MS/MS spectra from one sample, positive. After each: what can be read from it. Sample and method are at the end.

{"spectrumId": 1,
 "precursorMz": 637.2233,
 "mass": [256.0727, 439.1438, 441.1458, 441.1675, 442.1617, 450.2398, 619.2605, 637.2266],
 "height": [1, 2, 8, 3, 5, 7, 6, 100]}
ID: Best ion formula, uncertain: C32H38NaO12+. Observed at 18.9 min.
Possible structures for C32H38O12 [M+Na]+ (probability): buddlenol C, COc1cc(C(O)C(CO)Oc2c(OC)cc(C3OCC4C(c5cc(OC)c(O)c(OC)c5)OCC34)cc2OC)ccc1O: 0.43; not listed: 0.57
Peak assignments: m/z 441.1675 C26H26NaO5+ (loss of C6H12O7); m/z 637.2266 precursor

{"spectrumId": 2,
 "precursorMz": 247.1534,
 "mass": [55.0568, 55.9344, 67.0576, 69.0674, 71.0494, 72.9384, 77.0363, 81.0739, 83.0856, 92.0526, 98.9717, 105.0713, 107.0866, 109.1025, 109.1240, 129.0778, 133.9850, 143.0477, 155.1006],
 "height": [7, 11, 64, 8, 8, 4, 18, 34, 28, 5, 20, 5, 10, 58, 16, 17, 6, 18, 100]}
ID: Low-mass fragments fit 109.1025 C8H13+, 107.0866 C8H11+, 83.0856 C6H11+. No formula scored well. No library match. Observed at 18.9 min.

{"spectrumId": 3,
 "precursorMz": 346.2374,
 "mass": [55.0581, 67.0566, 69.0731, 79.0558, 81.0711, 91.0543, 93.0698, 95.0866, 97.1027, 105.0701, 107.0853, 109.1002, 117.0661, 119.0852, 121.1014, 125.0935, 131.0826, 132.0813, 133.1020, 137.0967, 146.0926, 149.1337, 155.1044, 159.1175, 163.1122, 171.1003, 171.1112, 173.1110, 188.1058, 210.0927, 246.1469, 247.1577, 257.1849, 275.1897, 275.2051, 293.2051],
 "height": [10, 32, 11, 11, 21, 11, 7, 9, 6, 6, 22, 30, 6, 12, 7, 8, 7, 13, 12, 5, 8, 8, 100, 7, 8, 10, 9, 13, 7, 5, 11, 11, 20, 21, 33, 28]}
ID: Best ion formula, uncertain: C21H32NO3+. Much of the strong signal is not assigned to this ion. Observed at 18.9 min.

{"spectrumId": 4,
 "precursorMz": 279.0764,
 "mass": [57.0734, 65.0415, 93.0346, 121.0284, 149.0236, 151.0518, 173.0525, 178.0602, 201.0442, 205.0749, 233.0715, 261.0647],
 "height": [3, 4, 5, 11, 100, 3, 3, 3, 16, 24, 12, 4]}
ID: Mass differences fit CH2O2 to 233.0715. Low-mass fragments fit 93.0346 C6H5O+. No formula scored well. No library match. Observed at 18.9 min.

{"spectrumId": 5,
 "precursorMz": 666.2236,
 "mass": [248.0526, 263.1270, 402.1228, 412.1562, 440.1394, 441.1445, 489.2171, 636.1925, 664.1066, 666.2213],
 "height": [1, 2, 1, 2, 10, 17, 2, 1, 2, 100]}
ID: Tentative formulas, best first: C27H40NO18+, score 0.19. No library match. Observed at 18.8 min.

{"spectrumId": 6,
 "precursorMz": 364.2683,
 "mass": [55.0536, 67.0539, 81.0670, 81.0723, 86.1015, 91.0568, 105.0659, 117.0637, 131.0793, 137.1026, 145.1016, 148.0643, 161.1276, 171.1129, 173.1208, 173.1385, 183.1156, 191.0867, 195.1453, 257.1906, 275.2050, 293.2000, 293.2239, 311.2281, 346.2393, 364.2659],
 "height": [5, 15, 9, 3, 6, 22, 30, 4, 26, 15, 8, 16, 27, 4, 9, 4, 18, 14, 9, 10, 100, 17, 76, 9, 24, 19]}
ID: Best ion formula, uncertain: C18H38NO6+. Much of the strong signal is not assigned to this ion. Observed at 18.9 min.

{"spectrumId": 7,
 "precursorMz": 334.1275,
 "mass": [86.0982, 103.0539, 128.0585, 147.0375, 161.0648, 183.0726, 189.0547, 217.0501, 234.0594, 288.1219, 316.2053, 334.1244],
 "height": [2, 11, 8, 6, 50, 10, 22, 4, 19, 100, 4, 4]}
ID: Likely formula C17H19NO6 ([M+H]+, ion C17H20NO6+). Observed at 18.9 min.
Possible structures for C17H19NO6 [M+H]+ (probability): COc1ccc2c(CC(=O)N3CC(C)OC(C(=O)O)C3)coc2c1: 0.10; not listed: 0.90
Peak assignments: m/z 103.0539 C8H7+; m/z 189.0547 C11H9O3+ (loss of C6H11NO3); m/z 288.1219 C16H18NO4+ (loss of CH2O2)

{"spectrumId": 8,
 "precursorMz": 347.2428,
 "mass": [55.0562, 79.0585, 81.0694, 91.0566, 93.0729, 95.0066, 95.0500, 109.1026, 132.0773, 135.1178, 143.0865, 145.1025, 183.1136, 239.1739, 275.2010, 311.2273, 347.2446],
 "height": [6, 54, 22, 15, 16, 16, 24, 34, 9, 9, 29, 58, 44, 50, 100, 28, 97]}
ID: Likely formula C18H34O6 ([M+H]+, ion C18H35O6+). This scan alone may not settle the call. Observed at 18.9 min.
Possible structures for C18H34O6 [M+H]+ (probability): Phloionic acid, O=C(O)CCCCCCCC(O)C(O)CCCCCCCC(=O)O: 0.31; CCCCCC(O)C(O)C1OC1C(O)CCCCCCCC(=O)O: 0.07; 6,9-dihydroxy-3,3,12,12-tetramethyltetradecanedioic acid, CC(C)(CCC(O)CCC(O)CCC(C)(C)CC(=O)O)CC(=O)O: 0.04; not listed: 0.58
Peak assignments: m/z 81.0694 C6H9+; m/z 95.0500 C6H7O+; m/z 109.1026 C8H13+; m/z 135.1178 C10H15+; m/z 143.0865 C11H11+; m/z 145.1025 C11H13+; m/z 275.2010 C18H27O2+ (loss of H8O4); m/z 347.2446 precursor

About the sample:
Source given for the study: vinegar
Mass spectrometer: Agilent 5977B,  TripleTOF5600
Run details: material: commercial vinegar
Dataset: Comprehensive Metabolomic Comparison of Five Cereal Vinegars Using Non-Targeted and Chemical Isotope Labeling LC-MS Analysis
Keywords: GC-MS, LC-MS
